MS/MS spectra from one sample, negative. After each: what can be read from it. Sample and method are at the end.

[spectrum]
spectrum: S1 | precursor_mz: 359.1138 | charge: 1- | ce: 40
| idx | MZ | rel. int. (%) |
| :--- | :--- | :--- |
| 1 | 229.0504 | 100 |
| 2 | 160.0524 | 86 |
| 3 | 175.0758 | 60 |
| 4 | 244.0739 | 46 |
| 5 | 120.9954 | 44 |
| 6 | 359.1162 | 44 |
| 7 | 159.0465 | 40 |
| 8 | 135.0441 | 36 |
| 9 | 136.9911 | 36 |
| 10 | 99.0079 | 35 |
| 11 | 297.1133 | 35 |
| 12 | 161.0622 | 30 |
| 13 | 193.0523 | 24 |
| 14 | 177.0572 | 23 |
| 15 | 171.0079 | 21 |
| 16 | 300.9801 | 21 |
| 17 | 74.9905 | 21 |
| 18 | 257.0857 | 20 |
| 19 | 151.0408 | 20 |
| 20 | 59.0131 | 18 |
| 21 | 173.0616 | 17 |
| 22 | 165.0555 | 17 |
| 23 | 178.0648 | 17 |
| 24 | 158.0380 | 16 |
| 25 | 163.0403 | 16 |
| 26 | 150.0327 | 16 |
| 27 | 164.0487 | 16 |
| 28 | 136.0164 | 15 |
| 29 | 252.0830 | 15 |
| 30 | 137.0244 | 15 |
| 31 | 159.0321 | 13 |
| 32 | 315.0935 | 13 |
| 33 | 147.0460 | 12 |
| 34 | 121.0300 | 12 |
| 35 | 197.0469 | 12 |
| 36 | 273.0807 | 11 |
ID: Best ion formula, uncertain: C19H19O7-. Another ion of the same compound would help confirm this. The spectrum may be mixed. RT = 5.4 min

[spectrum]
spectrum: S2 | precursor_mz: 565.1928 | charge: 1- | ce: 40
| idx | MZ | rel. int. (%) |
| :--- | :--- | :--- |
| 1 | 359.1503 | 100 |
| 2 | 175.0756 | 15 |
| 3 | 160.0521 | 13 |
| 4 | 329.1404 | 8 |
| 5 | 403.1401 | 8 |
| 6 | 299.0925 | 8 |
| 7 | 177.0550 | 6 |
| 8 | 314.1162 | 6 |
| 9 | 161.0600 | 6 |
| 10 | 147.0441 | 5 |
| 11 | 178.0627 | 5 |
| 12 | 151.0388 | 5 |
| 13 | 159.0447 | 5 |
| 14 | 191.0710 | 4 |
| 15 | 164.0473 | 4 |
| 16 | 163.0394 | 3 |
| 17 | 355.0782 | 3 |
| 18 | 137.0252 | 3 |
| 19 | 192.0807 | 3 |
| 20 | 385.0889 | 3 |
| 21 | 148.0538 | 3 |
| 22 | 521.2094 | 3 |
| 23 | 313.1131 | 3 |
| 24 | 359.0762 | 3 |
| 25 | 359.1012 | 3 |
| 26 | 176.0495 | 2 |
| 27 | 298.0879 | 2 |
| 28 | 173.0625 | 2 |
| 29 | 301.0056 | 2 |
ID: C27H33O13-; most likely C27H34O13 as [M-H]-. No structure assigned. RT = 5.4 min

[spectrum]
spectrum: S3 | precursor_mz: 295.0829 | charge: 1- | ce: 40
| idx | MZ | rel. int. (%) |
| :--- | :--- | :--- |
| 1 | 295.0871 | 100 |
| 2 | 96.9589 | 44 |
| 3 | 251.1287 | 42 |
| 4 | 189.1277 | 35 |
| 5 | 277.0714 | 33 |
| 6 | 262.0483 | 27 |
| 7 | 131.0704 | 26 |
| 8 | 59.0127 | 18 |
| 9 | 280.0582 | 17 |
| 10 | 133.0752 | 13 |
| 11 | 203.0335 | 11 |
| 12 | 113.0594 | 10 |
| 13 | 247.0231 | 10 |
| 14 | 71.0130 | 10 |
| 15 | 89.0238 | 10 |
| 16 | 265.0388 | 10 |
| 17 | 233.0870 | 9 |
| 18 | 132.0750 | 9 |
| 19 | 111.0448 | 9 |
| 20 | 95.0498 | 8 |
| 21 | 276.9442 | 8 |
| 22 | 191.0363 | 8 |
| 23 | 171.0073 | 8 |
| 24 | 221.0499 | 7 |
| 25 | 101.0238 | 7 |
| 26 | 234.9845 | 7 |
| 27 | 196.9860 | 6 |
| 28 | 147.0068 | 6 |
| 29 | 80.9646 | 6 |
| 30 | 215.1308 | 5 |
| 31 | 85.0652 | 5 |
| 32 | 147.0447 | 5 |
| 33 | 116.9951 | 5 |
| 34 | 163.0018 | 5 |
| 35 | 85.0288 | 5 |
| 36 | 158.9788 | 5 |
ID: Neutral losses: H2O to 277.0714. The spectrum may be mixed. RT = 5.4 min

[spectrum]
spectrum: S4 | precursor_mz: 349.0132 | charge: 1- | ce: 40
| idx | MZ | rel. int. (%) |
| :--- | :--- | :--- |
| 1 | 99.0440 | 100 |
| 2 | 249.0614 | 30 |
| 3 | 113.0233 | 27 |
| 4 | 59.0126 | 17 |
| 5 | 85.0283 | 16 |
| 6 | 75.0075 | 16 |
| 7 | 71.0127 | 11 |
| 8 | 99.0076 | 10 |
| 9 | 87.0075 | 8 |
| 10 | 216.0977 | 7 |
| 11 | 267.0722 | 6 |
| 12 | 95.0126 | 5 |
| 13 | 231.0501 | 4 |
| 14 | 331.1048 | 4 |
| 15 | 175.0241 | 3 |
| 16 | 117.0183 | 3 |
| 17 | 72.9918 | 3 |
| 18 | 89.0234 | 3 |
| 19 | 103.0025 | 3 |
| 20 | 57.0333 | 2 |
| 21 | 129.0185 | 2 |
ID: No annotation. The spectrum may be mixed. RT = 5.4 min

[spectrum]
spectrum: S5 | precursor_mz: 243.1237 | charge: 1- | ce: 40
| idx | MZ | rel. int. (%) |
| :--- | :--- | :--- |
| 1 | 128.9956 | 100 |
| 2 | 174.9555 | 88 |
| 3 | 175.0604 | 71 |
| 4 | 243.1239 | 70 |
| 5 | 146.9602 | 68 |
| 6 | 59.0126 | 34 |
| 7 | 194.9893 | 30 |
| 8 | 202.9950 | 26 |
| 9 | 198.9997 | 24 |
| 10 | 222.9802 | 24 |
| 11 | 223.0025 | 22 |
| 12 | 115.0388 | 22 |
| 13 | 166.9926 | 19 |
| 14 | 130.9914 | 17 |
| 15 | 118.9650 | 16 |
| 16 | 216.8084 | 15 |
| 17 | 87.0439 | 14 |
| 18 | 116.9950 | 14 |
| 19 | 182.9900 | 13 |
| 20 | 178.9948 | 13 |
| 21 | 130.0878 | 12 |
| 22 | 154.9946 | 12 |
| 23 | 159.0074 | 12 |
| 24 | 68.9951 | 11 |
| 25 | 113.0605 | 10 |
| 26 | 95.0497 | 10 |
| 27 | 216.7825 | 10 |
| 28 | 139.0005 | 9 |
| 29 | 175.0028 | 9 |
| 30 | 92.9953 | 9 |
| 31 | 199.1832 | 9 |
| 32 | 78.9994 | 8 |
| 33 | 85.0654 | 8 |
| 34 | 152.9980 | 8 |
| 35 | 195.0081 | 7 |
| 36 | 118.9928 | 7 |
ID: Neutral losses: C5H8 to 175.0604. The spectrum may be mixed. RT = 5.4 min

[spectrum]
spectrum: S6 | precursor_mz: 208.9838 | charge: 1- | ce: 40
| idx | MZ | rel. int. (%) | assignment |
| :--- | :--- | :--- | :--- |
| 1 | 92.9945 | 100 | C3F3- |
| 2 | 145.0073 | 44 |  |
| 3 | 208.9865 | 26 |  |
| 4 | 125.0009 | 21 |  |
| 5 | 142.9916 | 20 | C4F5- |
| 6 | 188.9994 | 19 |  |
| 7 | 104.9946 | 17 | C4F3- |
| 8 | 180.9916 | 14 |  |
| 9 | 194.0215 | 9 |  |
| 10 | 140.9949 | 8 |  |
| 11 | 150.0311 | 6 |  |
| 12 | 168.9927 | 6 |  |
| 13 | 161.0039 | 5 |  |
| 14 | 160.9867 | 4 |  |
| 15 | 188.9807 | 4 |  |
| 16 | 135.0439 | 4 |  |
| 17 | 181.0122 | 3 |  |
| 18 | 179.0344 | 3 |  |
| 19 | 178.9974 | 3 |  |
| 20 | 189.0175 | 3 |  |
| 21 | 143.0130 | 3 |  |
| 22 | 169.0113 | 3 |  |
| 23 | 165.0567 | 3 |  |
| 24 | 165.0936 | 3 |  |
| 25 | 137.0235 | 3 |  |
| 26 | 68.9951 | 2 |  |
| 27 | 111.0079 | 2 |  |
| 28 | 132.9914 | 2 |  |
| 29 | 94.9936 | 2 |  |
ID: Best ion formula, uncertain: C5F7O-. Another ion of the same compound would help confirm this. Estimated probability 0.69. The spectrum may be mixed. RT = 5.4 min

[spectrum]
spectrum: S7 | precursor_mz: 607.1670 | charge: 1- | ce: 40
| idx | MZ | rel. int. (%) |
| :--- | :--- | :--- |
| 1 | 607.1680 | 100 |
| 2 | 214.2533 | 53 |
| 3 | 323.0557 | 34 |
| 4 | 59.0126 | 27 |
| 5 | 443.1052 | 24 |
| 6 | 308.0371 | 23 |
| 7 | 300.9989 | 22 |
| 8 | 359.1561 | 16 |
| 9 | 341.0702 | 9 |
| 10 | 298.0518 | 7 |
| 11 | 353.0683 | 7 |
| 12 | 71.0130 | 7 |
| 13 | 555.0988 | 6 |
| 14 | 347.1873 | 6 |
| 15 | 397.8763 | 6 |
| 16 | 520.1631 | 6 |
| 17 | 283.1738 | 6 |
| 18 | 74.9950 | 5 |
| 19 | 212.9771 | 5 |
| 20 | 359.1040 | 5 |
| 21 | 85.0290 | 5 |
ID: Unassigned. RT = 5.4 min

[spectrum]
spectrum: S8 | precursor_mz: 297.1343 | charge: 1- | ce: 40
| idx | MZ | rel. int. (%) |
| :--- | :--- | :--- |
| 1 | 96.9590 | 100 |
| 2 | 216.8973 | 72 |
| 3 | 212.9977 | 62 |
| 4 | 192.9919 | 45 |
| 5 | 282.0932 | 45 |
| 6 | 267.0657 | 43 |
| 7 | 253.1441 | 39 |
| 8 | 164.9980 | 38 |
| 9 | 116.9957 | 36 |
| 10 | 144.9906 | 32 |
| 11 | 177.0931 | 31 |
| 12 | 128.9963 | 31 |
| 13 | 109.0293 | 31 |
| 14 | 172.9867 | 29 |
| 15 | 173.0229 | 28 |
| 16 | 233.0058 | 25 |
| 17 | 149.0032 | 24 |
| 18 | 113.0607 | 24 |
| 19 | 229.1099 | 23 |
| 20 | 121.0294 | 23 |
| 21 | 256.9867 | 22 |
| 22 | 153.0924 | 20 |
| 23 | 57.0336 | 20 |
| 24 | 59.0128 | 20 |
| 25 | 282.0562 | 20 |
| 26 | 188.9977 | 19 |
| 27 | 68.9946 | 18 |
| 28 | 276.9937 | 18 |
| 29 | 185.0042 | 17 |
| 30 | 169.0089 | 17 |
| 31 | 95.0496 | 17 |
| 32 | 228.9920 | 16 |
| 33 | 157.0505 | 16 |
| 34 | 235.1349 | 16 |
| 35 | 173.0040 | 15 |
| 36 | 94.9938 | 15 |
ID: No confident match or formula. The spectrum may be mixed. RT = 5.4 min

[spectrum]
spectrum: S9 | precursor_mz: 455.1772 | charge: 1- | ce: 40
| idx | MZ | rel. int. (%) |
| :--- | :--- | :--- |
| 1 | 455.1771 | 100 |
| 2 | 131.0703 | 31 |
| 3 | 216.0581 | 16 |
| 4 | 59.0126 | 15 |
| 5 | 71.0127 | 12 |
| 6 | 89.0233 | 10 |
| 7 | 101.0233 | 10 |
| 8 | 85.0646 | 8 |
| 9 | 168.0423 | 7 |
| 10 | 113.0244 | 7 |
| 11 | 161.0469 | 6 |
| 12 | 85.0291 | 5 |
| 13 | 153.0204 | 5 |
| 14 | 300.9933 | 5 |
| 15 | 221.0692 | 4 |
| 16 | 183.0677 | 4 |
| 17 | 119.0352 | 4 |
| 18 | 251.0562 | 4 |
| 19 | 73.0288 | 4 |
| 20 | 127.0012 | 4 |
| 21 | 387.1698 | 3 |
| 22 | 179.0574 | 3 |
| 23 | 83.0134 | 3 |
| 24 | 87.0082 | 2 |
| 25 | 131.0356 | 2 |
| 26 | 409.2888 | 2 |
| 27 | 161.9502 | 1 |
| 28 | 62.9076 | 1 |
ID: Neutral losses: C12H20O10 to 131.0703. RT = 5.4 min

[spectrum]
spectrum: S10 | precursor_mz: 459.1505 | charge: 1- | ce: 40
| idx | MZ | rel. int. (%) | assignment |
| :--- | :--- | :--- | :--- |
| 1 | 459.1488 | 100 | C20H27O12- (precursor) |
| 2 | 323.1339 | 40 |  |
| 3 | 59.0127 | 27 | C2H3O2- |
| 4 | 113.0233 | 24 | C5H5O3- |
| 5 | 345.1163 | 21 | C15H21O9- |
| 6 | 71.0126 | 19 | C3H3O2- |
| 7 | 391.1237 | 18 |  |
| 8 | 89.0234 | 16 | C3H5O3- |
| 9 | 85.0284 | 16 | C4H5O2- |
| 10 | 75.0082 | 15 | C2H3O3- |
| 11 | 101.0243 | 12 | C4H5O3- |
| 12 | 413.1077 | 10 | C18H21O11- |
| 13 | 161.0830 | 8 |  |
| 14 | 119.0350 | 8 | C4H7O4- |
| 15 | 301.0046 | 8 |  |
| 16 | 87.0084 | 7 | C3H3O3- |
| 17 | 153.0202 | 6 |  |
| 18 | 99.0085 | 5 | C4H3O3- |
| 19 | 96.9596 | 5 |  |
| 20 | 357.1232 | 4 |  |
| 21 | 135.0443 | 4 | C8H7O2- |
| 22 | 303.9887 | 4 |  |
| 23 | 73.0288 | 4 | C3H5O2- |
| 24 | 60.9460 | 3 |  |
ID: Composition C20H27O12-; not identified further. Estimated probability 0.99. RT = 5.4 min

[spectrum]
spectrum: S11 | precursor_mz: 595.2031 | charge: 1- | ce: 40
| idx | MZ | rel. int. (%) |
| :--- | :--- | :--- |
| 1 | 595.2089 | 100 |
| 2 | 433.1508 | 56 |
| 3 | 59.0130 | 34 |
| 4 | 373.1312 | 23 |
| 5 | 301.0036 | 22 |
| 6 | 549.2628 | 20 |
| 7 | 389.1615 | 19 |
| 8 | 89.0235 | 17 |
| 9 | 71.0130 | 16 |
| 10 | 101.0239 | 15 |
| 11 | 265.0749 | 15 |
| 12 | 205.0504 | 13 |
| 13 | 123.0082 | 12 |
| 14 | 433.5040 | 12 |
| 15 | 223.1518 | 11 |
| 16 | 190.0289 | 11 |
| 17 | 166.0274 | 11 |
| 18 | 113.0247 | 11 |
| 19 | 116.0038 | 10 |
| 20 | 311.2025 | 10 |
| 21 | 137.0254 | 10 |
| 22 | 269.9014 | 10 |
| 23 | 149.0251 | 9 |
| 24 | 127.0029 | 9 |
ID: No confident match or formula. RT = 5.4 min

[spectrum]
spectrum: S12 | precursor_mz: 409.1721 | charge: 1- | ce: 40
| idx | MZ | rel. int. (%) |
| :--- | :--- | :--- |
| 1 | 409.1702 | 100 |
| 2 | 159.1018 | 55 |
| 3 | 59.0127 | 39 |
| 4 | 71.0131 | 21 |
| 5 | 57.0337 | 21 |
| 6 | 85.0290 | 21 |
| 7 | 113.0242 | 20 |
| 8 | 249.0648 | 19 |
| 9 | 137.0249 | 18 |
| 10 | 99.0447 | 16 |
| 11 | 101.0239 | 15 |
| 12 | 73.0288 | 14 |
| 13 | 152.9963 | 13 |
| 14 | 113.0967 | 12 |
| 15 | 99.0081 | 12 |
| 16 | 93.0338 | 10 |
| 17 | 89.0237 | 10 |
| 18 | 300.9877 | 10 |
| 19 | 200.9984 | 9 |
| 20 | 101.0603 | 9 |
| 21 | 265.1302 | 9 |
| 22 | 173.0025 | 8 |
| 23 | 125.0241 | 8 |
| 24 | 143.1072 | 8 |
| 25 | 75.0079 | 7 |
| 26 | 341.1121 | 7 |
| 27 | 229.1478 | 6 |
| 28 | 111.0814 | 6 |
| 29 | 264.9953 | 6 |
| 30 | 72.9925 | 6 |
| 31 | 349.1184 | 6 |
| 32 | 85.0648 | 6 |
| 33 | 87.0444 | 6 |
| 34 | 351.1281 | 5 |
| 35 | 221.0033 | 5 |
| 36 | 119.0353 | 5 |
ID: No annotation. The spectrum may be mixed. RT = 5.4 min

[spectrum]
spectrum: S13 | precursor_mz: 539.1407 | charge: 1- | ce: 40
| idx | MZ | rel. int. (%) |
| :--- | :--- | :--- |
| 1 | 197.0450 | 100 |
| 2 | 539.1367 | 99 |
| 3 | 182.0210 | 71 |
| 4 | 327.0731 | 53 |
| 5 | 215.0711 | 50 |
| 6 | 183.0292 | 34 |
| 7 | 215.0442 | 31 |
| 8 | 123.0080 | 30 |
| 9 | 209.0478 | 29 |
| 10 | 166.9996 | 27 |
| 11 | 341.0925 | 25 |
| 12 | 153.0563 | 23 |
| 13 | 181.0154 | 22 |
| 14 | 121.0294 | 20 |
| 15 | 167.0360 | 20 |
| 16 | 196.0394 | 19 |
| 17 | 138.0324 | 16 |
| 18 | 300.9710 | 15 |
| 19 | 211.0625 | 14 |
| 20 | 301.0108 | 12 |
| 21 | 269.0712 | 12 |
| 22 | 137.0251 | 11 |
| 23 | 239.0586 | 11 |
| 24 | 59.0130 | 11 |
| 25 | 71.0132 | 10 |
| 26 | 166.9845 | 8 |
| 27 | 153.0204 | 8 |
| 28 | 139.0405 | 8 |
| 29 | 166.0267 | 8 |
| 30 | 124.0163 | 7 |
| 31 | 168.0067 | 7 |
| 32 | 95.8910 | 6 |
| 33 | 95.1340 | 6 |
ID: Composition C24H27O14-; not identified further. RT = 5.4 min

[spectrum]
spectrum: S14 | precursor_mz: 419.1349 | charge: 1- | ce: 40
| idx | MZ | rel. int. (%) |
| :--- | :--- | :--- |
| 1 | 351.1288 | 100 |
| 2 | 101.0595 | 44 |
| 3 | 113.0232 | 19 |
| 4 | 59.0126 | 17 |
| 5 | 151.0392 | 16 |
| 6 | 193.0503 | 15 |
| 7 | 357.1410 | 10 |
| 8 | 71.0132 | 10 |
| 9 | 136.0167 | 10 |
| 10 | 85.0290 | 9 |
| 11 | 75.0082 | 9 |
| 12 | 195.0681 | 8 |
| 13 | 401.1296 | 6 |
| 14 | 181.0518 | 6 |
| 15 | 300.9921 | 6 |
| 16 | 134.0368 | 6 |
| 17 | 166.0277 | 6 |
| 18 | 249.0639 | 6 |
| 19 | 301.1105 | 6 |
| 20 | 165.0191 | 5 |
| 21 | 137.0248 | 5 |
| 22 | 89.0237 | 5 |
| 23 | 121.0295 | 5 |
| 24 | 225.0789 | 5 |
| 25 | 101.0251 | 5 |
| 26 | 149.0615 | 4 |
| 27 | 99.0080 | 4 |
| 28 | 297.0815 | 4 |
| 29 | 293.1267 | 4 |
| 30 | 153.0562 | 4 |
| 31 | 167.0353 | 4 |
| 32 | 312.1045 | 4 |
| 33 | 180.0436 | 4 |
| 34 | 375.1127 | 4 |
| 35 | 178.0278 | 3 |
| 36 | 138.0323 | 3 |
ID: Composition C21H23O9-; not identified further. This scan alone may not settle the call. The spectrum may be mixed. RT = 5.4 min

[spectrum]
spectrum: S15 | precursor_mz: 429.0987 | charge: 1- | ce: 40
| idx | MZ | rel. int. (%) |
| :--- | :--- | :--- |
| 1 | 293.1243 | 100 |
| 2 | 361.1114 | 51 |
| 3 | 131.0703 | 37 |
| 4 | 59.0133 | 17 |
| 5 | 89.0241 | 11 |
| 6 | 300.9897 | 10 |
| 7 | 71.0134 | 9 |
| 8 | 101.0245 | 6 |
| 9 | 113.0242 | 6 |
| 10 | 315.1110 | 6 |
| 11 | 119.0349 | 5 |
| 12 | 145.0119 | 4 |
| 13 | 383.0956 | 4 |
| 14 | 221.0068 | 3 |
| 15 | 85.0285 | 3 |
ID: Not annotated. RT = 5.4 min

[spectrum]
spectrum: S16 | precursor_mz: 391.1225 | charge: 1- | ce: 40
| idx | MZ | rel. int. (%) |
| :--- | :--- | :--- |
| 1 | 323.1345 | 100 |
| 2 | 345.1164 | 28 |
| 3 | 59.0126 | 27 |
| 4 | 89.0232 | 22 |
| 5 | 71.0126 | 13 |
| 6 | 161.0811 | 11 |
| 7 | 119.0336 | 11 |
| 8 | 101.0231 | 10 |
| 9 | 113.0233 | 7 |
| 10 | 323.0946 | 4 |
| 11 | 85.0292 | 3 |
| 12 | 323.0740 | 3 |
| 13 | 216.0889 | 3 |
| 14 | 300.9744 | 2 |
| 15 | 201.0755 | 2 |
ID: Composition C14H24NaO11-; not identified further. Another ion of the same compound would help confirm this. RT = 5.4 min

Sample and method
Species: Triticum aestivum
Mass spectrometer: Thermo Q Exactive HF-X Orbitrap
Sample metadata: material: grain; method: negative polarity, C18; strain: Zhengmai 7698; extract: 80% methanol; chromatography: Reversed phase; Thermo Hypersil GOLD C18 (100 x 2.1mm, 1.9um); sample source: wheat grains
Study: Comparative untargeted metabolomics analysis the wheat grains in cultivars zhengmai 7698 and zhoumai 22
